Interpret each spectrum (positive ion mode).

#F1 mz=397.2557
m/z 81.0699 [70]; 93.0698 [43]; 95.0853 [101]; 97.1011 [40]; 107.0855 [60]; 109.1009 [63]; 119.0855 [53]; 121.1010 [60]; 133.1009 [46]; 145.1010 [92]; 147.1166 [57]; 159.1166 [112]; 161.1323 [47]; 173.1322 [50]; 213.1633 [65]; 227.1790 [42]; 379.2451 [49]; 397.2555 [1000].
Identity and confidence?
Mass differences fit H2O to 379.2451. Low-mass fragments fit 173.1322 C13H17+, 161.1323 C12H17+, 159.1166 C12H15+, 147.1166 C11H15+, 145.1010 C11H13+, 133.1009 C10H13+, 119.0855 C9H11+, 109.1009 C8H13+, 107.0855 C8H11+, 97.1011 C7H13+, 95.0853 C7H11+, 93.0698 C7H9+, 81.0699 C6H9+. Tentative formulas, best first: C20H38NaO6+ (score 0.25, explains 100%); C26H37OS+ (score 0.20, explains 100%). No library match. It comes off at 298 s.

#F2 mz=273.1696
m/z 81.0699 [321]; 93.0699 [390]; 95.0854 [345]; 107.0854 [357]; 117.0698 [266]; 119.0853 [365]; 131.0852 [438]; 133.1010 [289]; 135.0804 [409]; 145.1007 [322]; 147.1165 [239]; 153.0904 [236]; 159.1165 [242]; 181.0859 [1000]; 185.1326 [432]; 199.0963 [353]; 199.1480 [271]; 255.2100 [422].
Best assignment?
Tentative composition C14H25O5+. It comes off at 300 s.
Annotated peaks: 81.0699 = C6H9+ | 93.0699 = C7H9+ | 95.0854 = C7H11+ | 107.0854 = C8H11+ | 117.0698 = C9H9+ | 119.0853 = C9H11+ | 131.0852 = C10H11+ | 133.1010 = C10H13+ | 135.0804 = C9H11O+ | 145.1007 = C11H13+ | 147.1165 = C11H15+ | 153.0904 = C9H13O2+ | 159.1165 = C12H15+ | 199.0963 = C10H15O4+ (loss of C4H10O)
Possible structures for C14H24O5 [M+H]+ (probability): COC1OOC12C(CCO)CCCC2CCC(C)=O, p=0.07 | COC(=O)CC1C2OC(C)C1C(C)(CO)C2(C)CO, p=0.06 | not listed, p=0.87

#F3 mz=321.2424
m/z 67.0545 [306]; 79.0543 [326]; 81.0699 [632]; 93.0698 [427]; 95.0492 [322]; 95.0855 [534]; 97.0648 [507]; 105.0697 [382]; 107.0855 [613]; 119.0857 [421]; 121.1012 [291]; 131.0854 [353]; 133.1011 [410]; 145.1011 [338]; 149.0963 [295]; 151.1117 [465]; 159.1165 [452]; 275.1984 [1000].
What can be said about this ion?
Ion formula C20H33O3+; adduct and structure open. It comes off at 300 s.
Annotated peaks: 67.0545 = C5H7+ | 79.0543 = C6H7+ | 81.0699 = C6H9+ | 93.0698 = C7H9+ | 95.0492 = C6H7O+ | 95.0855 = C7H11+ | 97.0648 = C6H9O+ | 105.0697 = C8H9+ | 107.0855 = C8H11+ | 119.0857 = C9H11+ | 131.0854 = C10H11+ | 133.1011 = C10H13+ | 145.1011 = C11H13+ | 149.0963 = C10H13O+ | 151.1117 = C10H15O+ | 159.1165 = C12H15+

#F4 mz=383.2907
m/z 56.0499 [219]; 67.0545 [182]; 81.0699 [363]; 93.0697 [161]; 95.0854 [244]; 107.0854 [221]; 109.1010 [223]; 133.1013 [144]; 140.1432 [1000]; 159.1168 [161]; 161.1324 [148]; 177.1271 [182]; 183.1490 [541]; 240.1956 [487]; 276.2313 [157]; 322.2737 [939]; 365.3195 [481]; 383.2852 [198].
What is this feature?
Tentative formulas, best first: C21H39N2O4+ (score 0.51, explains 93%). If right, neutral C21H38N2O4, [M+H]+. Assuming C21H39N2O4+: fragment formulas: 322.2737 C20H36NO2+, 276.2313 C18H30NO+, 240.1956 C14H26NO2+, 183.1490 C10H19N2O+, 177.1271 C12H17O+, 161.1324 C12H17+, 159.1168 C12H15+, 140.1432 C9H18N+, 133.1013 C10H13+, 109.1010 C8H13+, 107.0854 C8H11+, 95.0854 C7H11+, 93.0697 C7H9+, 81.0699 C6H9+, 67.0545 C5H7+, 56.0499 C3H6N+. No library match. It comes off at 303 s.

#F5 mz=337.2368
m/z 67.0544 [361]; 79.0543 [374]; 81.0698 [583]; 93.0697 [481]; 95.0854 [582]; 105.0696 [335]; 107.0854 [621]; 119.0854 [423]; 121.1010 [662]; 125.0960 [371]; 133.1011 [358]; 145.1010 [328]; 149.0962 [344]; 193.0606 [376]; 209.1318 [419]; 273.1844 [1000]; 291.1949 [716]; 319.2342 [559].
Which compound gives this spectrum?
Ion C20H33O4+, likely [M+H]+ of C20H32O4; structure open. It comes off at 303 s.
Annotated peaks: 67.0544 = C5H7+ | 79.0543 = C6H7+ | 81.0698 = C6H9+ | 93.0697 = C7H9+ | 95.0854 = C7H11+ | 105.0696 = C8H9+ | 107.0854 = C8H11+ | 119.0854 = C9H11+ | 125.0960 = C8H13O+ | 133.1011 = C10H13+ | 145.1010 = C11H13+ | 149.0962 = C10H13O+ | 273.1844 = C18H25O2+ (loss of C2H8O2) | 291.1949 = C18H27O3+ (loss of C2H6O)

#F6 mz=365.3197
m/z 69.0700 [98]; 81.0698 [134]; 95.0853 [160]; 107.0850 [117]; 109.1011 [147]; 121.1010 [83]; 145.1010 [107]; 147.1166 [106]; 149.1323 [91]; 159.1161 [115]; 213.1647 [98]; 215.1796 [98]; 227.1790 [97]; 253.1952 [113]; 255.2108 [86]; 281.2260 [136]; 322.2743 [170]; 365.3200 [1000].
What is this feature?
Ion formula C27H41+; adduct and structure open. Likely class: Steroids and steroid derivatives. It comes off at 305 s.
Annotated peaks: 69.0700 = C5H9+ | 81.0698 = C6H9+ | 95.0853 = C7H11+ | 107.0850 = C8H11+ | 109.1011 = C8H13+ | 145.1010 = C11H13+ | 147.1166 = C11H15+ | 149.1323 = C11H17+ | 159.1161 = C12H15+ | 215.1796 = C16H23+ | 227.1790 = C17H23+ | 253.1952 = C19H25+ | 255.2108 = C19H27+ | 281.2260 = C21H29+ (loss of C6H12) | 365.3200 = C27H41+ (precursor)

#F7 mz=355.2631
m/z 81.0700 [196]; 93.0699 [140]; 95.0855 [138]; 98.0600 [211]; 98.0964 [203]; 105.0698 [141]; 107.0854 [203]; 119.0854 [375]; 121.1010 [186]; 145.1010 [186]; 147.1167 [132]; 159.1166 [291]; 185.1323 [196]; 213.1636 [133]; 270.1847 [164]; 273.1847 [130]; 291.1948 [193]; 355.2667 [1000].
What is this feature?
Low-mass fragments fit 159.1166 C12H15+, 147.1167 C11H15+, 145.1010 C11H13+, 119.0854 C9H11+, 107.0854 C8H11+, 105.0698 C8H9+, 98.0964 C6H12N+, 98.0600 C5H8NO+, 95.0855 C7H11+, 93.0699 C7H9+, 81.0700 C6H9+. No confident formula. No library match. It comes off at 305 s.

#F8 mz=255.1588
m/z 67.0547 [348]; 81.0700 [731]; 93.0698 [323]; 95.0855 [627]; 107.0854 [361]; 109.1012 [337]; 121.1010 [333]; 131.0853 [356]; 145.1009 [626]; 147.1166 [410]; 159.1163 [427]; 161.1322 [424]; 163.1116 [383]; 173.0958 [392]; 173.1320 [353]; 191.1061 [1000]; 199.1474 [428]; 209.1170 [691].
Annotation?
Ion C14H23O4+, likely [M+H]+ of C14H22O4; structure open. It comes off at 308 s.
Annotated peaks: 67.0547 = C5H7+ | 81.0700 = C6H9+ | 93.0698 = C7H9+ | 95.0855 = C7H11+ | 107.0854 = C8H11+ | 109.1012 = C8H13+ | 131.0853 = C10H11+ | 145.1009 = C11H13+ | 147.1166 = C11H15+ | 159.1163 = C12H15+ (loss of C2H8O4) | 161.1322 = C12H17+ (loss of C2H6O4) | 163.1116 = C11H15O+ (loss of C3H8O3) | 173.0958 = C12H13O+ (loss of C2H10O3) | 173.1320 = C13H17+ (loss of CH6O4) | 191.1061 = C12H15O2+ (loss of C2H8O2) | 209.1170 = C12H17O3+ (loss of C2H6O)

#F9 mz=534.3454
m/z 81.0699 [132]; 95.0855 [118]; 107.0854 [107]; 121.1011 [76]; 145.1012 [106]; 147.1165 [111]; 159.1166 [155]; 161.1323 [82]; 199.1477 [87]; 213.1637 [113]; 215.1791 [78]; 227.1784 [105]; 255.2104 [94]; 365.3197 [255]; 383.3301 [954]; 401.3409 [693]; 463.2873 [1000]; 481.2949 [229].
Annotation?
Ion C27H52NO7S+, likely [M+NH4]+ of C27H48O7S; structure open. It comes off at 309 s.

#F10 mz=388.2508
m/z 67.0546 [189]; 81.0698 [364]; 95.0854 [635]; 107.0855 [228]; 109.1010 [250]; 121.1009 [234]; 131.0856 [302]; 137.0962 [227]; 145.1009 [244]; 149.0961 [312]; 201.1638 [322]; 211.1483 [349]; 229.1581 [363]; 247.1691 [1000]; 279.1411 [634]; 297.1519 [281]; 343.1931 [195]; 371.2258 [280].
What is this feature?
Tentative composition C20H38NO4S+. This scan alone may not settle the call. It comes off at 311 s.
Annotated peaks: 67.0546 = C5H7+ | 81.0698 = C6H9+ | 95.0854 = C7H11+ | 107.0855 = C8H11+ | 109.1010 = C8H13+ | 131.0856 = C10H11+ | 137.0962 = C9H13O+ | 145.1009 = C11H13+ | 149.0961 = C10H13O+ | 201.1638 = C15H21+ | 211.1483 = C16H19+ | 343.1931 = C18H31O4S+ (loss of C2H7N) | 371.2258 = C20H35O4S+ (loss of NH3)

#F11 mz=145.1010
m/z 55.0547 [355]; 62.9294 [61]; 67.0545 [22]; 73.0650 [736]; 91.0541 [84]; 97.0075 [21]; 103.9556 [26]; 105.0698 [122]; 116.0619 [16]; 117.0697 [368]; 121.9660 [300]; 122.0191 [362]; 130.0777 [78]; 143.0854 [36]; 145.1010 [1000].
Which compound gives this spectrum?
Ion formula C11H13+; adduct and structure open. This scan alone may not settle the call. It comes off at 312 s.

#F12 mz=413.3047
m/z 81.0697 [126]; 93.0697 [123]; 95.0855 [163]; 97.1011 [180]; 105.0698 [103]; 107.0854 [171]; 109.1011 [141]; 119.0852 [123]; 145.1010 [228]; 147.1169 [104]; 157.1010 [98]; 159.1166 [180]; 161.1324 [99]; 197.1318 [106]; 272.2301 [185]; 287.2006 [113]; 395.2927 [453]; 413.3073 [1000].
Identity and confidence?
Ion formula C27H41O3+; adduct and structure open. It comes off at 315 s.
Annotated peaks: 81.0697 = C6H9+ | 93.0697 = C7H9+ | 95.0855 = C7H11+ | 97.1011 = C7H13+ | 105.0698 = C8H9+ | 107.0854 = C8H11+ | 109.1011 = C8H13+ | 119.0852 = C9H11+ | 145.1010 = C11H13+ | 147.1169 = C11H15+ | 157.1010 = C12H13+ | 159.1166 = C12H15+ | 161.1324 = C12H17+ | 197.1318 = C15H17+ | 287.2006 = C19H27O2+ | 413.3073 = C27H41O3+ (precursor)

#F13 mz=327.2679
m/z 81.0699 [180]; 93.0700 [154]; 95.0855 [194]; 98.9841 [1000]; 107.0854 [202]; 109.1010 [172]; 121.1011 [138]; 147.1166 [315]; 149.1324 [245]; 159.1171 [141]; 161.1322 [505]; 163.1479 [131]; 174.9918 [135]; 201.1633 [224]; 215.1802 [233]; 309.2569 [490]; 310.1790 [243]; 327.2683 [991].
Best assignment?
Ion formula C23H35O+; adduct and structure open. It comes off at 317 s.
Annotated peaks: 81.0699 = C6H9+ | 93.0700 = C7H9+ | 95.0855 = C7H11+ | 107.0854 = C8H11+ | 109.1010 = C8H13+ | 147.1166 = C11H15+ | 149.1324 = C11H17+ | 159.1171 = C12H15+ | 161.1322 = C12H17+ | 163.1479 = C12H19+ | 201.1633 = C15H21+ | 215.1802 = C16H23+ | 309.2569 = C23H33+ (loss of H2O) | 327.2683 = C23H35O+ (precursor)
Possible structures (probability): C=C1C=CCC23CCC4C(CCC5CC(O)CCC54C)C2CCC13 as [M+H]+, p=0.23 | C#CC(C)C1CCC2C3CC=C4CC(O)CCC4(C)C3CCC12C as [M+H]+, p=0.10 | C=C=CC(O)C1CCC2C3CCC4CC(O)CCC4(C)C3CCC12C as [M+H-H2O]+, p=0.05 | not listed, p=0.62

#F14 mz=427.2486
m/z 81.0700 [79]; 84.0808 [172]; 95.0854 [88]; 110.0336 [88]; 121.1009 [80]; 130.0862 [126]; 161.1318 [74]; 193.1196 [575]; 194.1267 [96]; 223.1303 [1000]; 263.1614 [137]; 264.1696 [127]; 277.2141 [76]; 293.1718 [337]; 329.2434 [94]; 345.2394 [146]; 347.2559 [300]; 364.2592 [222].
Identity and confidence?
Low-mass fragments fit 130.0862 C6H12NO2+, 95.0854 C7H11+, 84.0808 C5H10N+, 81.0700 C6H9+. Possible markers: 84.0808 (lysine or pipecolate immonium). No confident formula. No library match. It comes off at 319 s.

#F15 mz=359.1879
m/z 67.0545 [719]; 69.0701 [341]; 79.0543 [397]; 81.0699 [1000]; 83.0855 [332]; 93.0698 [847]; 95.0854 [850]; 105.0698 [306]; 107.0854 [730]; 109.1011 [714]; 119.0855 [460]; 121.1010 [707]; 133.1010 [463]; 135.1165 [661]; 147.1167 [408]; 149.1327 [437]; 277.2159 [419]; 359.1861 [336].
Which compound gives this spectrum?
Low-mass fragments fit 149.1327 C11H17+, 147.1167 C11H15+, 135.1165 C10H15+, 133.1010 C10H13+, 119.0855 C9H11+, 109.1011 C8H13+, 107.0854 C8H11+, 105.0698 C8H9+, 95.0854 C7H11+, 93.0698 C7H9+, 83.0855 C6H11+, 81.0699 C6H9+, 79.0543 C6H7+, 69.0701 C5H9+, 67.0545 C5H7+. Tentative formulas, best first: C18H31O5S+ (score 0.17, explains 96%); C21H28ClN2O+ (score 0.13, explains 92%). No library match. It comes off at 320 s.

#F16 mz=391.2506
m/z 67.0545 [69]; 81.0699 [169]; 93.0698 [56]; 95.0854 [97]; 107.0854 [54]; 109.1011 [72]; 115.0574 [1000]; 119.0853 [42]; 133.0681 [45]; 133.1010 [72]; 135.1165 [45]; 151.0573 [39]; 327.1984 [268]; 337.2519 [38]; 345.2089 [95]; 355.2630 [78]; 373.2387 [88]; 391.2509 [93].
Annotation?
Tentative composition C20H39O5S+. Another ion of the same compound would help confirm this. It comes off at 322 s.
Annotated peaks: 67.0545 = C5H7+ | 81.0699 = C6H9+ | 93.0698 = C7H9+ | 95.0854 = C7H11+ | 107.0854 = C8H11+ | 109.1011 = C8H13+ | 115.0574 = C6H11S+ | 119.0853 = C9H11+ | 133.0681 = C6H13OS+ | 133.1010 = C10H13+ | 135.1165 = C10H15+ | 327.1984 = C18H31O3S+ (loss of C2H8O2) | 345.2089 = C18H33O4S+ (loss of C2H6O) | 391.2509 = C20H39O5S+ (precursor)

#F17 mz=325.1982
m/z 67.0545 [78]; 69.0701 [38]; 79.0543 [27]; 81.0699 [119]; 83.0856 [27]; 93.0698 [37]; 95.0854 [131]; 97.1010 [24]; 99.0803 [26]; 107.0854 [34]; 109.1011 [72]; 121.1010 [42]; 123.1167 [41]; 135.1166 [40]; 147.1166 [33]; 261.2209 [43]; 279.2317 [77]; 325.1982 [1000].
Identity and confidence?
Low-mass fragments fit 147.1166 C11H15+, 135.1166 C10H15+, 123.1167 C9H15+, 109.1011 C8H13+, 107.0854 C8H11+, 99.0803 C6H11O+, 97.1010 C7H13+, 95.0854 C7H11+, 93.0698 C7H9+, 83.0856 C6H11+, 81.0699 C6H9+, 79.0543 C6H7+, 69.0701 C5H9+, 67.0545 C5H7+. No confident formula. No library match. It comes off at 322 s.

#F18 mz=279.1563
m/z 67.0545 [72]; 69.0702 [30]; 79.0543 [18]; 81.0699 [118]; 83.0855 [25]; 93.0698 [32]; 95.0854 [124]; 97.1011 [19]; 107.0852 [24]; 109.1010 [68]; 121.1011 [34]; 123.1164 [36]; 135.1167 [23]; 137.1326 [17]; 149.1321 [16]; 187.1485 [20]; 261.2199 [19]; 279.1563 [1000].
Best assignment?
Tentative composition C14H24NaO4+. It comes off at 326 s.
Annotated peaks: 67.0545 = C5H7+ | 69.0702 = C5H9+ | 79.0543 = C6H7+ | 81.0699 = C6H9+ | 83.0855 = C6H11+ | 93.0698 = C7H9+ | 95.0854 = C7H11+ | 97.1011 = C7H13+ | 107.0852 = C8H11+ | 109.1010 = C8H13+ | 123.1164 = C9H15+ | 135.1167 = C10H15+ | 137.1326 = C10H17+ | 149.1321 = C11H17+ | 187.1485 = C14H19+ (loss of H5NaO4) | 279.1563 = C14H24NaO4+ (precursor)

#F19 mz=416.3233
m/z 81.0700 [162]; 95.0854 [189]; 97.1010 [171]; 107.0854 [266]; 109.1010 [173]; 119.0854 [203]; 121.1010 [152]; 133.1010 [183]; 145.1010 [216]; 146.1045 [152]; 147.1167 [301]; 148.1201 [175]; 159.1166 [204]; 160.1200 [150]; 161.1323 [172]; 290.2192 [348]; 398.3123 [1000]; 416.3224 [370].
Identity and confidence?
Ion formula C27H43O3+; adduct and structure open. Likely class: Steroids and steroid derivatives. The selected precursor is its M+1 isotope peak. It comes off at 327 s.

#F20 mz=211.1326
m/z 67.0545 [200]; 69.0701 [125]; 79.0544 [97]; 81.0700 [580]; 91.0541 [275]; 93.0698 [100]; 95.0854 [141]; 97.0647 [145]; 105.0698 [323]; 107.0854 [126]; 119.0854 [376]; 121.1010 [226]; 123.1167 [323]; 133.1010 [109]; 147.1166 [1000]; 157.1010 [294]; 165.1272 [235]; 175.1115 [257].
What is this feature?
A weak lead: FA 12:2;O2, C12H20O4, [M+H-H2O]+. It comes off at 328 s.
Annotated peaks: 67.0545 = C5H7+ | 69.0701 = C5H9+ | 79.0544 = C6H7+ | 81.0700 = C6H9+ | 91.0541 = C7H7+ | 93.0698 = C7H9+ | 95.0854 = C7H11+ | 97.0647 = C6H9O+ | 105.0698 = C8H9+ | 107.0854 = C8H11+ | 119.0854 = C9H11+ (loss of C3H8O3) | 123.1167 = C9H15+ (loss of C3H4O3) | 133.1010 = C10H13+ (loss of C2H6O3) | 147.1166 = C11H15+ (loss of CH2O2 + H2O) | 157.1010 = C12H13+ (loss of 3 H2O) | 165.1272 = C11H17O+ (loss of CH2O2) | 175.1115 = C12H15O+ (loss of 2 H2O)

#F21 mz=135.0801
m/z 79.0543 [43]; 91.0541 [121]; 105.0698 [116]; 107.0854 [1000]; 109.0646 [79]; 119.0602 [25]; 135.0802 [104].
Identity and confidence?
Ion C9H11O+, likely [M+H]+ of C9H10O; structure open. Likely class: Benzene and substituted derivatives. It comes off at 334 s.
Annotated peaks: 79.0543 = C6H7+ (loss of C3H4O) | 91.0541 = C7H7+ (loss of C2H4O) | 105.0698 = C8H9+ (loss of CH2O) | 107.0854 = C8H11+ (loss of CO) | 109.0646 = C7H9O+ (loss of C2H2) | 135.0802 = C9H11O+ (precursor)
Possible structures for C9H10O [M+H]+ (probability): 3,4-Dimethylbenzaldehyde, Cc1ccc(C=O)cc1C, p=0.15 | 2,4-Dimethylbenzaldehyde, Cc1ccc(C=O)c(C)c1, p=0.07 | 3,5-Dimethylbenzaldehyde, Cc1cc(C)cc(C=O)c1, p=0.04 | not listed, p=0.74

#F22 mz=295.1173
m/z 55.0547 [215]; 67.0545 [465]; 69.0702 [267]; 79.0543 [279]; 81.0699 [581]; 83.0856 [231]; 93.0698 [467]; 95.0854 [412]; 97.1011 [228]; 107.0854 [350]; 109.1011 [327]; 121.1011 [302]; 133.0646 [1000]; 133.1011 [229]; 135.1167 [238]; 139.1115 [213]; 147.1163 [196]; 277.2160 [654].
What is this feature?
Tentative composition C15H19O6+. It comes off at 336 s.
Annotated peaks: 55.0547 = C4H7+ | 67.0545 = C5H7+ | 69.0702 = C5H9+ | 79.0543 = C6H7+ | 81.0699 = C6H9+ | 83.0856 = C6H11+ | 93.0698 = C7H9+ | 95.0854 = C7H11+ | 97.1011 = C7H13+ | 107.0854 = C8H11+ | 109.1011 = C8H13+ | 133.0646 = C9H9O+ | 133.1011 = C10H13+ | 135.1167 = C10H15+ | 139.1115 = C9H15O+ | 147.1163 = C11H15+

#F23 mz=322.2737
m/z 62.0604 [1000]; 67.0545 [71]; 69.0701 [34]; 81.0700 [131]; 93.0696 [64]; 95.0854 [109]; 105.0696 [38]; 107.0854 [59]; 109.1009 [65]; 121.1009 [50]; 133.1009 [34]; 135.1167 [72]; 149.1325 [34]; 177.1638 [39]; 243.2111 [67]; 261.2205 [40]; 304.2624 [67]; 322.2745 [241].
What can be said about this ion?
A weak lead: NAE 18:3, C20H35NO2, [M+H]+. It comes off at 337 s.
Annotated peaks: 62.0604 = C2H8NO+ | 67.0545 = C5H7+ | 81.0700 = C6H9+ | 93.0696 = C7H9+ | 95.0854 = C7H11+ | 107.0854 = C8H11+ | 109.1009 = C8H13+ | 135.1167 = C10H15+ | 243.2111 = C18H27+ (loss of C2H9NO2) | 261.2205 = C18H29O+ (loss of C2H7NO) | 304.2624 = C20H34NO+ (loss of H2O) | 322.2745 = C20H36NO2+ (precursor)

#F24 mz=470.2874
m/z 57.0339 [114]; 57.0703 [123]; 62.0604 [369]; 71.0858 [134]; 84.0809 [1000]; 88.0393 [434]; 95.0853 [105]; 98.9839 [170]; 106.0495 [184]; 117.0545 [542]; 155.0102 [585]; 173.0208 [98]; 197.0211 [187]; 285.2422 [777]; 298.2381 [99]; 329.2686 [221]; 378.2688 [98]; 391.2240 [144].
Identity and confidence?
A weak lead: LPE 16:0;O, C21H44NO8P, [M+H]+. This scan alone may not settle the call. It comes off at 338 s.
Annotated peaks: 57.0339 = C3H5O+ | 57.0703 = C4H9+ | 62.0604 = C2H8NO+ | 71.0858 = C5H11+ | 84.0809 = C5H10N+ | 88.0393 = C3H6NO2+ | 95.0853 = C7H11+ | 98.9839 = H4O4P+ | 106.0495 = C3H8NO3+ | 117.0545 = C5H9O3+ | 155.0102 = C3H8O5P+ | 173.0208 = C3H10O6P+ | 197.0211 = C5H10O6P+ | 285.2422 = C17H33O3+ | 298.2381 = C17H32NO3+ | 329.2686 = C19H37O4+ | 391.2240 = C19H36O6P+ (loss of C2H9NO2)

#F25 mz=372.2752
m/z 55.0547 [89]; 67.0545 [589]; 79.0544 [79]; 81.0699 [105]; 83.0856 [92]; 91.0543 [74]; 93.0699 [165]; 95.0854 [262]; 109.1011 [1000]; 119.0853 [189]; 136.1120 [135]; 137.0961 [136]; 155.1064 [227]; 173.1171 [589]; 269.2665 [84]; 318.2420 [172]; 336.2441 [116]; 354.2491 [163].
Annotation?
Tentative composition C20H38NO5+. Another ion of the same compound would help confirm this. It comes off at 339 s.
Annotated peaks: 55.0547 = C4H7+ | 67.0545 = C5H7+ | 79.0544 = C6H7+ | 81.0699 = C6H9+ | 83.0856 = C6H11+ | 91.0543 = C7H7+ | 93.0699 = C7H9+ | 95.0854 = C7H11+ | 109.1011 = C8H13+ | 119.0853 = C9H11+ | 136.1120 = C9H14N+ | 137.0961 = C9H13O+ | 155.1064 = C9H15O2+ | 173.1171 = C9H17O3+ | 318.2420 = C20H32NO2+ (loss of 3 H2O)

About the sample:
Source given for the study: environmental samples
Acquired on: Q Exactive
Sample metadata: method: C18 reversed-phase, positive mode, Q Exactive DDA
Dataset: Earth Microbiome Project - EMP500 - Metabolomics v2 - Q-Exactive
